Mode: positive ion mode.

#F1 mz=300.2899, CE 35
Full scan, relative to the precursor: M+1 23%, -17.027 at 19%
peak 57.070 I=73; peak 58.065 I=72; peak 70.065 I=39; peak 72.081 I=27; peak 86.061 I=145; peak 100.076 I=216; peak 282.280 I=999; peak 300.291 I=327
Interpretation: Tentatively the lipid SPB 18:1;O2 (C18H37NO2, [M+H]+). (p = 0.57). RT = 9.8 min.
Fragment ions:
  300.291 C18H38NO2+ (precursor)
  282.280 C18H36NO+ (loss of H2O)
  100.076 C5H10NO+
  86.061 C4H8NO+
  58.065 C3H8N+
  57.070 C4H9+

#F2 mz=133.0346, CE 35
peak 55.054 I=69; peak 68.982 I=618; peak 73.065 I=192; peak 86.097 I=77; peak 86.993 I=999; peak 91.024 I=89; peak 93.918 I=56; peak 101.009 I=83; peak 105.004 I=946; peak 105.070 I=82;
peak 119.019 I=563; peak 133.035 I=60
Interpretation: Likely magnesium adduct ion: MgC3H9O4+. (p = 0.97) The spectrum may be mixed. RT = 9.9 min

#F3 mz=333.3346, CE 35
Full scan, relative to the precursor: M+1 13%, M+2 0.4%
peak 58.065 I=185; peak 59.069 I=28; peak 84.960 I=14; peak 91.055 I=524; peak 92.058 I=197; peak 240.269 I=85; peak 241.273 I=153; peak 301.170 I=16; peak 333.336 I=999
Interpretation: [M]+ of C23H42N; probably Benzyl-dimethyl-tetradecylammonium, CCCCCCCCCCCCCC[N+](C)(C)Cc1ccccc1 or a near isomer. Likely class: Benzene and substituted derivatives. The selected precursor is its M+1 isotope peak. (p = 0.87). RT = 9.9 min

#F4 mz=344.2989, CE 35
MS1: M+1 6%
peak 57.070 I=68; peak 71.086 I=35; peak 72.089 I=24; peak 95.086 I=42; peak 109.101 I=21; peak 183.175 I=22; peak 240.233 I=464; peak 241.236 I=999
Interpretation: Composition C19H39N2O3+; not identified further. The selected precursor is its M+1 isotope peak. RT = 9.9 min

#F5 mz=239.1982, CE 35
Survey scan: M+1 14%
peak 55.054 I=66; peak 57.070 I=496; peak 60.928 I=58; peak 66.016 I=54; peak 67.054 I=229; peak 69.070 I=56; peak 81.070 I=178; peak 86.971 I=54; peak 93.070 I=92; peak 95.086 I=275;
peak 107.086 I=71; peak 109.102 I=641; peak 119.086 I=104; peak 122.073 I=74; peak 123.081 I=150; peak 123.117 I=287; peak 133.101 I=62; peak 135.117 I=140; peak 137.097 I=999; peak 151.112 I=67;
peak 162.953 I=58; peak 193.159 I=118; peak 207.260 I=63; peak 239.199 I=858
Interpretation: Tentative composition C13H28NaO2+. May be an in-source fragment. (p = 0.69). RT = 9.9 min.
Fragment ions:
  239.199 C13H28NaO2+ (precursor)
  123.117 C9H15+ (loss of C4H13NaO2)
  109.102 C8H13+ (loss of C5H15NaO2)
  95.086 C7H11+ (loss of C6H17NaO2)
  81.070 C6H9+ (loss of C7H19NaO2)
  69.070 C5H9+ (loss of C8H19NaO2)
  67.054 C5H7+ (loss of C8H21NaO2)
  57.070 C4H9+ (loss of C9H19NaO2)
  55.054 C4H7+ (loss of C9H21NaO2)

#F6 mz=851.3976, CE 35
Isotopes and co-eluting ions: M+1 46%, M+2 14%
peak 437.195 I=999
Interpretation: Tentative composition C48H60NaO12+. Another ion of the same compound would help confirm this. (p = 0.61). RT = 9.9 min.
Fragment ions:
  437.195 C24H30NaO6+

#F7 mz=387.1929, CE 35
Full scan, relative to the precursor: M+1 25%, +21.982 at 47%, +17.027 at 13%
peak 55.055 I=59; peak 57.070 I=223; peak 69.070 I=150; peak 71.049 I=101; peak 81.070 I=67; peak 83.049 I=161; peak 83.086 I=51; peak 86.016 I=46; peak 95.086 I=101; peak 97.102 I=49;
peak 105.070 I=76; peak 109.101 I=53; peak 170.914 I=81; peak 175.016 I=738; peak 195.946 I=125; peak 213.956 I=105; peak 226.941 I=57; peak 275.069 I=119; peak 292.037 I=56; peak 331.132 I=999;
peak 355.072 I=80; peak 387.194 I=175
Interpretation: Tentative composition C21H27N2O5+. RT = 9.8 min

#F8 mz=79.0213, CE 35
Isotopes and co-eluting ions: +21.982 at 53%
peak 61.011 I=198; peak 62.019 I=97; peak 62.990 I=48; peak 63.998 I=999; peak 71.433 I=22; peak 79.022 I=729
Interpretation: Best structure, with high confidence: Dimethyl sulfoxide, C[S+](C)[O-] (C2H6OS, [M+H]+). (p = 0.90). RT = 9.8 min.
Fragment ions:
  79.022 C2H7OS+ (precursor)
  62.990 CH3OS+ (loss of CH4)
  61.011 C2H5S+ (loss of H2O)
Possible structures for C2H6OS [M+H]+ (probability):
  Dimethyl sulfoxide, C[S+](C)[O-]: 0.90
  other: 0.10

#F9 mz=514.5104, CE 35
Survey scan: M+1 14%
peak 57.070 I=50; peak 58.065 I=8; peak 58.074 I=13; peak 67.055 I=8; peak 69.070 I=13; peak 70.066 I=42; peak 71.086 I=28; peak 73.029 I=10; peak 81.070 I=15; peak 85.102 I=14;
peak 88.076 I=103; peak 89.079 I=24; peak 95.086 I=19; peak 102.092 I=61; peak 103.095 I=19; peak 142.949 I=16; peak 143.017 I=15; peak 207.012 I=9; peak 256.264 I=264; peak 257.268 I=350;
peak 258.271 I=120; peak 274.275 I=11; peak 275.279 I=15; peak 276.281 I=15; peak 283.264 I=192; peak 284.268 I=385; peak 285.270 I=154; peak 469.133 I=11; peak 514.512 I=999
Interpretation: Tentative composition C32H66NO3+. The selected precursor is its M+2 isotope peak. RT = 9.9 min

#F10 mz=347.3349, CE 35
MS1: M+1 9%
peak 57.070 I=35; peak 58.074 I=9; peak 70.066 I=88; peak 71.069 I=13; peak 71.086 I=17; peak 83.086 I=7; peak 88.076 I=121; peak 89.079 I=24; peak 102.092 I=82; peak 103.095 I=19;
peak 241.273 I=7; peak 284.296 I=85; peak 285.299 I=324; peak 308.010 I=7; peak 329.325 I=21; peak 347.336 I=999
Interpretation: Composition C20H44NO3+; not identified further. The selected precursor is its M+1 isotope peak. (p = 0.96). RT = 9.8 min

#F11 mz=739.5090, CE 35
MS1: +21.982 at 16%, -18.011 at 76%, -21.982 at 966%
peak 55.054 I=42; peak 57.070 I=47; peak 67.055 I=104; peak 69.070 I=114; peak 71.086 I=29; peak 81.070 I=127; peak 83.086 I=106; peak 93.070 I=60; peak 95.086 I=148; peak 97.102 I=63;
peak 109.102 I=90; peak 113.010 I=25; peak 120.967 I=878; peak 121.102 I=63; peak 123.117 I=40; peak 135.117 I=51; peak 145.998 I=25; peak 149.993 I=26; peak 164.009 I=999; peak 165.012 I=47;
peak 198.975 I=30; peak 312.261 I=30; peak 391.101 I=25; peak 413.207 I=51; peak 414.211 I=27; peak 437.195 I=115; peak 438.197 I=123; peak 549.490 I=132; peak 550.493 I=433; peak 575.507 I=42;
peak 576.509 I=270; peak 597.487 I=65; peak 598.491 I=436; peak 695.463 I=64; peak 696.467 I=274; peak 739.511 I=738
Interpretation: Composition C39H74NNaO8P+; not identified further. The selected precursor is its M+1 isotope peak. RT = 9.8 min

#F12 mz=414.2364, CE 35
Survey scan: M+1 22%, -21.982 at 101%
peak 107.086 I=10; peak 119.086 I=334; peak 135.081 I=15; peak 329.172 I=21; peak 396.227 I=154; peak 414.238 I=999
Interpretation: C21H33N3NaO4+; most likely C21H33N3O4 as [M+Na]+. No structure assigned. Another ion of the same compound would help confirm this. (p = 0.70). RT = 9.8 min.
Fragment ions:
  414.238 C21H33N3NaO4+ (precursor)
  396.227 C21H31N3NaO3+ (loss of H2O)
  135.081 C9H11O+
  119.086 C9H11+

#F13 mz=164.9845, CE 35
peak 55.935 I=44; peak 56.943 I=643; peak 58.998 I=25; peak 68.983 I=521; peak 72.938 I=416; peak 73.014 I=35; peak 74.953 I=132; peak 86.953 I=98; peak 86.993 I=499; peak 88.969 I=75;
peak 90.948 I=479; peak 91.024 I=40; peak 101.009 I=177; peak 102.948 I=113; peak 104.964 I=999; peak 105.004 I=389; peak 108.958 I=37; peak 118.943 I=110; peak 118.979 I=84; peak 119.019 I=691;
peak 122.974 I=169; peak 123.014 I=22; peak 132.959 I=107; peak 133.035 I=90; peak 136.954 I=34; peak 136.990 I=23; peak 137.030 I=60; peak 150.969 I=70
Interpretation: Likely inorganic or metal-containing ion. (p = 0.80). RT = 9.8 min

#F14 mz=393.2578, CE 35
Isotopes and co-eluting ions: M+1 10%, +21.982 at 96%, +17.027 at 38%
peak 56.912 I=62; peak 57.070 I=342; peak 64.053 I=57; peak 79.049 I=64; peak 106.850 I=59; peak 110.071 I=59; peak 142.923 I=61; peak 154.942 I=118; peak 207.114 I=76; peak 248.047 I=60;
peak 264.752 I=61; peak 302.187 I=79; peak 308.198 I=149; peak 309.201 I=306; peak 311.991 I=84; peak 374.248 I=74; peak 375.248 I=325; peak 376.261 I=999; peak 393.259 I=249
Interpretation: Tentative composition C21H34N3O4+. The selected precursor is its M+1 isotope peak. RT = 9.9 min

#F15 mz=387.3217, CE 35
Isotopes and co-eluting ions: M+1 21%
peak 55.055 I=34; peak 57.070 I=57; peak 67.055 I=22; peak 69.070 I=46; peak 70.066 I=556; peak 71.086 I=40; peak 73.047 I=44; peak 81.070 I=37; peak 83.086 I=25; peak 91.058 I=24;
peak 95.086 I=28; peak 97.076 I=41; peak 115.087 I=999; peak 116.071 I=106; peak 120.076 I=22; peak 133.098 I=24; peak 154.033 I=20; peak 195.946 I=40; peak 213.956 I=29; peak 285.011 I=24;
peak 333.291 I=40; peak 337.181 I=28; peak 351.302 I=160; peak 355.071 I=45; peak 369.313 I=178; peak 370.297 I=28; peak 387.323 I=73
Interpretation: Tentatively 3-hydroxyhexadecanoyl ornithine, CCCCCCCCCCCCCC(O)CC(=O)NC(CCCN)C(=O)O or a related isomer (C21H42N2O4, [M+H]+). (p = 0.55). RT = 9.9 min.
Fragment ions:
  387.323 C21H43N2O4+ (precursor)
  369.313 C21H41N2O3+ (loss of H2O)
  351.302 C21H39N2O2+ (loss of 2 H2O)
  116.071 C5H10NO2+
  115.087 C5H11N2O+
  97.076 C5H9N2+
  71.086 C5H11+
  70.066 C4H8N+
  69.070 C5H9+
  57.070 C4H9+
Possible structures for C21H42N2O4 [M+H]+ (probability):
  3-hydroxyhexadecanoyl ornithine, CCCCCCCCCCCCCC(O)CC(=O)NC(CCCN)C(=O)O: 0.55
  other: 0.45

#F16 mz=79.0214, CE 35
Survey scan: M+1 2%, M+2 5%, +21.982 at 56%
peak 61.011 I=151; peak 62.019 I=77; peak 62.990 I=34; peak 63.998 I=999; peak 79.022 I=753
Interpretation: Best structure, with high confidence: Dimethyl sulfoxide, C[S+](C)[O-] (C2H6OS, [M+H]+). (p = 0.90). RT = 9.9 min.
Fragment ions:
  79.022 C2H7OS+ (precursor)
  61.011 C2H5S+ (loss of H2O)
Possible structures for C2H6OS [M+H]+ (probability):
  Dimethyl sulfoxide, C[S+](C)[O-]: 0.90
  other: 0.10

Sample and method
Species: Vibrio cholerae
MS platform: Thermo Fusion Orbitrap
Material: bacterial cells
Method: rp pos
Strain: N16961 background
Run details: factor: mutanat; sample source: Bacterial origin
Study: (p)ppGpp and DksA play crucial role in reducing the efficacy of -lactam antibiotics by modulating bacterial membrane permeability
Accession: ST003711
